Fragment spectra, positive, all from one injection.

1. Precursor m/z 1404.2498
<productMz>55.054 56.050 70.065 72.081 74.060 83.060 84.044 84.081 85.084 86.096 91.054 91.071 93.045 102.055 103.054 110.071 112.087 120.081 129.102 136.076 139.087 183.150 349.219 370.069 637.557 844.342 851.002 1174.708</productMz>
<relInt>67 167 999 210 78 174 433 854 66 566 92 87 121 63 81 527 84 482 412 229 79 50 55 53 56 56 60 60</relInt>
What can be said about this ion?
Fragments with one fitting formula: 136.076 C8H10NO+, 129.102 C6H13N2O+, 120.081 C8H10N+, 112.087 C5H10N3+, 110.071 C5H8N3+, 103.054 C8H7+, 102.055 C4H8NO2+, 93.045 C5H5N2+, 91.054 C7H7+, 86.096 C5H12N+, 84.081 C5H10N+, 84.044 C4H6NO+, 83.060 C4H7N2+, 74.060 C3H8NO+, 72.081 C4H10N+, 70.065 C4H8N+, 56.050 C3H6N+, 55.054 C4H7+. Possible markers: 136.076 (tyrosine immonium), 120.081 (phenylalanine immonium), 110.071 (histidine immonium). No confident formula. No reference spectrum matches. Retention time: 6.1 min.

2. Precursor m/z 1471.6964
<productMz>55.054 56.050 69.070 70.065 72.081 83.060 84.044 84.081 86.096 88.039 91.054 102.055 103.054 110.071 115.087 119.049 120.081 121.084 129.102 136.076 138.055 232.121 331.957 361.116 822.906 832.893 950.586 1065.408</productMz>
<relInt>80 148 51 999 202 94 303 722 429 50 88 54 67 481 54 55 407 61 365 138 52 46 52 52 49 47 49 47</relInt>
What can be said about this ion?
Fragments with one fitting formula: 138.055 C7H8NO2+, 136.076 C8H10NO+, 129.102 C6H13N2O+, 120.081 C8H10N+, 119.049 C8H7O+, 115.087 C5H11N2O+, 110.071 C5H8N3+, 103.054 C8H7+, 102.055 C4H8NO2+, 91.054 C7H7+, 86.096 C5H12N+, 84.081 C5H10N+, 84.044 C4H6NO+, 83.060 C4H7N2+, 72.081 C4H10N+, 70.065 C4H8N+, 69.070 C5H9+, 56.050 C3H6N+, 55.054 C4H7+. Possible markers: 120.081 (phenylalanine immonium), 110.071 (histidine immonium), 86.096 (leucine or isoleucine immonium). No confident formula. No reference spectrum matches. Retention time: 5.6 min.

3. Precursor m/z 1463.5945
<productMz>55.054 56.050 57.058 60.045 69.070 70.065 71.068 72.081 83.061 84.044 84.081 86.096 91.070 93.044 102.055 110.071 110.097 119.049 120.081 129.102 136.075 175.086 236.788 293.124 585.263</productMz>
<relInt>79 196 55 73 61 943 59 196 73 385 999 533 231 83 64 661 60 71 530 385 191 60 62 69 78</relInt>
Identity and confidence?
Fragments with one fitting formula: 136.075 C8H10NO+, 129.102 C6H13N2O+, 120.081 C8H10N+, 110.097 C7H12N+, 110.071 C5H8N3+, 102.055 C4H8NO2+, 93.044 C5H5N2+, 86.096 C5H12N+, 84.081 C5H10N+, 84.044 C4H6NO+, 83.061 C4H7N2+, 72.081 C4H10N+, 70.065 C4H8N+, 69.070 C5H9+, 60.045 C2H6NO+, 56.050 C3H6N+, 55.054 C4H7+. Possible markers: 136.075 (tyrosine immonium), 120.081 (phenylalanine immonium), 110.071 (histidine immonium). No confident formula. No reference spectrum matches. Retention time: 5.4 min.

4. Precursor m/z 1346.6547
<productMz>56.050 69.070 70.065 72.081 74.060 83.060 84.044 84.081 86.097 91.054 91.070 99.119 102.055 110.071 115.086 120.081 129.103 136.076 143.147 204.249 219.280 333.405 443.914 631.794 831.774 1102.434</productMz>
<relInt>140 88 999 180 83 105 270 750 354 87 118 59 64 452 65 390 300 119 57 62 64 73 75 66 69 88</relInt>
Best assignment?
Fragments with one fitting formula: 136.076 C8H10NO+, 129.103 C6H13N2O+, 120.081 C8H10N+, 115.086 C5H11N2O+, 110.071 C5H8N3+, 102.055 C4H8NO2+, 91.054 C7H7+, 86.097 C5H12N+, 84.081 C5H10N+, 84.044 C4H6NO+, 83.060 C4H7N2+, 74.060 C3H8NO+, 72.081 C4H10N+, 70.065 C4H8N+, 69.070 C5H9+, 56.050 C3H6N+. Possible markers: 120.081 (phenylalanine immonium), 110.071 (histidine immonium), 86.097 (leucine or isoleucine immonium). No confident formula. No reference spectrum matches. Retention time: 6.1 min.

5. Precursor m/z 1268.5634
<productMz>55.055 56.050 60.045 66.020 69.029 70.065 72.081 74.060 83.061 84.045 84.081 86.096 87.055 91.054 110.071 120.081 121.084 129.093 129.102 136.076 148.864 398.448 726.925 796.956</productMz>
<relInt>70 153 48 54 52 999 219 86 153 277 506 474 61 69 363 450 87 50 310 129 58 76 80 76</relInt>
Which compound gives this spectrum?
Fragments with one fitting formula: 136.076 C8H10NO+, 129.102 C6H13N2O+, 120.081 C8H10N+, 110.071 C5H8N3+, 91.054 C7H7+, 87.055 C3H7N2O+, 86.096 C5H12N+, 84.081 C5H10N+, 84.045 C4H6NO+, 83.061 C4H7N2+, 74.060 C3H8NO+, 72.081 C4H10N+, 70.065 C4H8N+, 56.050 C3H6N+, 55.055 C4H7+. Possible markers: 120.081 (phenylalanine immonium), 110.071 (histidine immonium), 86.096 (leucine or isoleucine immonium). No confident formula. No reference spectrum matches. Retention time: 5.6 min.

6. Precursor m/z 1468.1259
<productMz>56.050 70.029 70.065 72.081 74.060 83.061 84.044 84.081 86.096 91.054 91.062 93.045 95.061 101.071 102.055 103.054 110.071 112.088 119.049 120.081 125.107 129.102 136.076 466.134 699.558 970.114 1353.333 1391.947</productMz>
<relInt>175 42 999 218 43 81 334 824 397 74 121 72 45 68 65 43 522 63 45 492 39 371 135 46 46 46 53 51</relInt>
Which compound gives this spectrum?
Fragments with one fitting formula: 129.102 C6H13N2O+, 120.081 C8H10N+, 110.071 C5H8N3+, 102.055 C4H8NO2+, 101.071 C4H9N2O+, 93.045 C5H5N2+, 91.054 C7H7+, 86.096 C5H12N+, 84.081 C5H10N+, 84.044 C4H6NO+, 83.061 C4H7N2+, 72.081 C4H10N+, 70.065 C4H8N+, 56.050 C3H6N+. Possible markers: 120.081 (phenylalanine immonium), 110.071 (histidine immonium), 86.096 (leucine or isoleucine immonium). No confident formula. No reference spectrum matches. Retention time: 5.7 min.

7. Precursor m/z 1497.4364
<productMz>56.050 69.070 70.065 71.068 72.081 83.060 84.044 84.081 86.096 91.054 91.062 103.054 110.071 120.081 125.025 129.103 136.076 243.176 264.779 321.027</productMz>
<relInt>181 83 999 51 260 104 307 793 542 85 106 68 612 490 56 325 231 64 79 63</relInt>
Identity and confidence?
Fragments with one fitting formula: 136.076 C8H10NO+, 129.103 C6H13N2O+, 120.081 C8H10N+, 110.071 C5H8N3+, 103.054 C8H7+, 91.054 C7H7+, 86.096 C5H12N+, 84.081 C5H10N+, 84.044 C4H6NO+, 83.060 C4H7N2+, 72.081 C4H10N+, 70.065 C4H8N+, 69.070 C5H9+, 56.050 C3H6N+. Possible markers: 136.076 (tyrosine immonium), 120.081 (phenylalanine immonium), 110.071 (histidine immonium). No confident formula. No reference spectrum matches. Retention time: 6.7 min.

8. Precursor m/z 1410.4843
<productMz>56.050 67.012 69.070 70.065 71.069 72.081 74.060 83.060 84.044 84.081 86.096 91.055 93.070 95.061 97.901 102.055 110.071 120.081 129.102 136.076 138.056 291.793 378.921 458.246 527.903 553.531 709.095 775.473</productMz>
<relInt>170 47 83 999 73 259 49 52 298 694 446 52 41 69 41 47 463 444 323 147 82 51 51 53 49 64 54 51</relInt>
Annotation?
Fragments with one fitting formula: 136.076 C8H10NO+, 129.102 C6H13N2O+, 120.081 C8H10N+, 110.071 C5H8N3+, 95.061 C5H7N2+, 91.055 C7H7+, 86.096 C5H12N+, 84.081 C5H10N+, 84.044 C4H6NO+, 83.060 C4H7N2+, 72.081 C4H10N+, 70.065 C4H8N+, 69.070 C5H9+, 56.050 C3H6N+. Possible markers: 120.081 (phenylalanine immonium), 110.071 (histidine immonium), 86.096 (leucine or isoleucine immonium). No confident formula. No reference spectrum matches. Retention time: 5.5 min.

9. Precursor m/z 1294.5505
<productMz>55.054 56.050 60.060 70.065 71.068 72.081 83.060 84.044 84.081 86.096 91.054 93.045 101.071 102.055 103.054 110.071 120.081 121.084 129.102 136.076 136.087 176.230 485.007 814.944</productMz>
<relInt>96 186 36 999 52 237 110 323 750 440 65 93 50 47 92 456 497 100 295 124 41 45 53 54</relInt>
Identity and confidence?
Fragments with one fitting formula: 136.076 C8H10NO+, 129.102 C6H13N2O+, 120.081 C8H10N+, 110.071 C5H8N3+, 103.054 C8H7+, 101.071 C4H9N2O+, 93.045 C5H5N2+, 91.054 C7H7+, 86.096 C5H12N+, 84.081 C5H10N+, 84.044 C4H6NO+, 83.060 C4H7N2+, 72.081 C4H10N+, 70.065 C4H8N+, 56.050 C3H6N+, 55.054 C4H7+. Possible markers: 120.081 (phenylalanine immonium), 110.071 (histidine immonium), 86.096 (leucine or isoleucine immonium). No confident formula. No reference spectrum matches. Retention time: 6.0 min.

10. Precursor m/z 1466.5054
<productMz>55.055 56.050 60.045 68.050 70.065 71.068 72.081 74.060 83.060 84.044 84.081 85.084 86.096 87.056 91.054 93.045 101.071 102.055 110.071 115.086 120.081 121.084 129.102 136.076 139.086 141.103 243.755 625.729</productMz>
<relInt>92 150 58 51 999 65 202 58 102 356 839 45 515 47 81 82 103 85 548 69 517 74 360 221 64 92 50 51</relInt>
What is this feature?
Fragments with one fitting formula: 141.103 C7H13N2O+, 139.086 C7H11N2O+, 136.076 C8H10NO+, 129.102 C6H13N2O+, 120.081 C8H10N+, 115.086 C5H11N2O+, 110.071 C5H8N3+, 102.055 C4H8NO2+, 101.071 C4H9N2O+, 93.045 C5H5N2+, 91.054 C7H7+, 86.096 C5H12N+, 84.081 C5H10N+, 84.044 C4H6NO+, 83.060 C4H7N2+, 74.060 C3H8NO+, 72.081 C4H10N+, 70.065 C4H8N+, 68.050 C4H6N+, 60.045 C2H6NO+, 56.050 C3H6N+, 55.055 C4H7+. Possible markers: 136.076 (tyrosine immonium), 120.081 (phenylalanine immonium), 110.071 (histidine immonium). No confident formula. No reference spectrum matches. Retention time: 5.7 min.

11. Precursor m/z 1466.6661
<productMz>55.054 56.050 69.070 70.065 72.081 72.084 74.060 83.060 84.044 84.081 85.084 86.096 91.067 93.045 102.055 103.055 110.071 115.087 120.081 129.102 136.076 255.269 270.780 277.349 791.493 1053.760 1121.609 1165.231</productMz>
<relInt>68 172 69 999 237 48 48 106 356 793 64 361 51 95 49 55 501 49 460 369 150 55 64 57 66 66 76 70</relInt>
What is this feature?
Fragments with one fitting formula: 136.076 C8H10NO+, 129.102 C6H13N2O+, 120.081 C8H10N+, 110.071 C5H8N3+, 103.055 C8H7+, 93.045 C5H5N2+, 86.096 C5H12N+, 84.081 C5H10N+, 84.044 C4H6NO+, 83.060 C4H7N2+, 72.081 C4H10N+, 70.065 C4H8N+, 69.070 C5H9+, 56.050 C3H6N+, 55.054 C4H7+. Possible markers: 136.076 (tyrosine immonium), 120.081 (phenylalanine immonium), 110.071 (histidine immonium). No confident formula. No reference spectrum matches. Retention time: 6.7 min.

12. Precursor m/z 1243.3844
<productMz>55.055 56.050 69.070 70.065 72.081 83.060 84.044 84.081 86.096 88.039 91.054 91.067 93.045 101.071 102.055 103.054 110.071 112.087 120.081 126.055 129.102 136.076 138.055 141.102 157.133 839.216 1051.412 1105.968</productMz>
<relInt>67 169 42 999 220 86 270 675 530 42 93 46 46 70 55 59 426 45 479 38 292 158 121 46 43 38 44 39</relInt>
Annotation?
Fragments with one fitting formula: 138.055 C7H8NO2+, 136.076 C8H10NO+, 129.102 C6H13N2O+, 120.081 C8H10N+, 110.071 C5H8N3+, 103.054 C8H7+, 102.055 C4H8NO2+, 101.071 C4H9N2O+, 91.054 C7H7+, 86.096 C5H12N+, 84.081 C5H10N+, 84.044 C4H6NO+, 83.060 C4H7N2+, 72.081 C4H10N+, 70.065 C4H8N+, 56.050 C3H6N+, 55.055 C4H7+. Possible markers: 136.076 (tyrosine immonium), 120.081 (phenylalanine immonium), 110.071 (histidine immonium). No confident formula. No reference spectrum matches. Retention time: 5.5 min.

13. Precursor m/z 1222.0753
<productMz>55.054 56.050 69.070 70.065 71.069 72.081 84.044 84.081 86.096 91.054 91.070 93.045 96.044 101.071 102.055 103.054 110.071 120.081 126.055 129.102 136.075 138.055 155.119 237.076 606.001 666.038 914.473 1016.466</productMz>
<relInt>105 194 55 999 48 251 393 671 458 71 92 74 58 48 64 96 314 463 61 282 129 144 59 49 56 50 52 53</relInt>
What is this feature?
Fragments with one fitting formula: 138.055 C7H8NO2+, 136.075 C8H10NO+, 129.102 C6H13N2O+, 126.055 C6H8NO2+, 120.081 C8H10N+, 110.071 C5H8N3+, 103.054 C8H7+, 102.055 C4H8NO2+, 96.044 C5H6NO+, 91.054 C7H7+, 86.096 C5H12N+, 84.081 C5H10N+, 84.044 C4H6NO+, 72.081 C4H10N+, 70.065 C4H8N+, 69.070 C5H9+, 56.050 C3H6N+, 55.054 C4H7+. Possible markers: 120.081 (phenylalanine immonium), 110.071 (histidine immonium), 86.096 (leucine or isoleucine immonium). No confident formula. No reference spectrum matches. Retention time: 5.5 min.

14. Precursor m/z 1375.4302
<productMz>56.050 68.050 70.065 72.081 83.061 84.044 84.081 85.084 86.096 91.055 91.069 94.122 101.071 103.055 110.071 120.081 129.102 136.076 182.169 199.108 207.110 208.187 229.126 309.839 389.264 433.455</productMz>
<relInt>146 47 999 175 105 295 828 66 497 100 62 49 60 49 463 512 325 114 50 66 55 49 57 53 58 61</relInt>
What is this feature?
Fragments with one fitting formula: 129.102 C6H13N2O+, 120.081 C8H10N+, 110.071 C5H8N3+, 101.071 C4H9N2O+, 91.055 C7H7+, 86.096 C5H12N+, 84.081 C5H10N+, 84.044 C4H6NO+, 83.061 C4H7N2+, 72.081 C4H10N+, 70.065 C4H8N+, 56.050 C3H6N+. Possible markers: 120.081 (phenylalanine immonium), 110.071 (histidine immonium), 86.096 (leucine or isoleucine immonium). No confident formula. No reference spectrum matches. Retention time: 6.8 min.

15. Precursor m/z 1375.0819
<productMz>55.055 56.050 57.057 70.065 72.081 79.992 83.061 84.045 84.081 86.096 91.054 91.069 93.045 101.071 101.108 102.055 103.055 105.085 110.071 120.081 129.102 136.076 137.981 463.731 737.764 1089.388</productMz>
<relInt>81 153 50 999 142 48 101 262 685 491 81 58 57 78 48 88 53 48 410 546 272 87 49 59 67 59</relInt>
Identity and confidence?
Fragments with one fitting formula: 136.076 C8H10NO+, 129.102 C6H13N2O+, 120.081 C8H10N+, 110.071 C5H8N3+, 103.055 C8H7+, 102.055 C4H8NO2+, 101.071 C4H9N2O+, 93.045 C5H5N2+, 91.054 C7H7+, 86.096 C5H12N+, 84.081 C5H10N+, 84.045 C4H6NO+, 83.061 C4H7N2+, 72.081 C4H10N+, 70.065 C4H8N+, 56.050 C3H6N+, 55.055 C4H7+. Possible markers: 120.081 (phenylalanine immonium), 110.071 (histidine immonium), 86.096 (leucine or isoleucine immonium). No confident formula. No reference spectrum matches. Retention time: 6.6 min.

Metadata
Organism or sample type: Mus musculus
MS platform: Q Exactive
Preparation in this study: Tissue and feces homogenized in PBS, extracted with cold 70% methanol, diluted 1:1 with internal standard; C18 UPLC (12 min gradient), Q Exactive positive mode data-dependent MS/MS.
Extract: 70% methanol
Material: blood serum
Project: BAAT knockout mouse metabolome
Keywords: Mouse, bile acid, BAAT
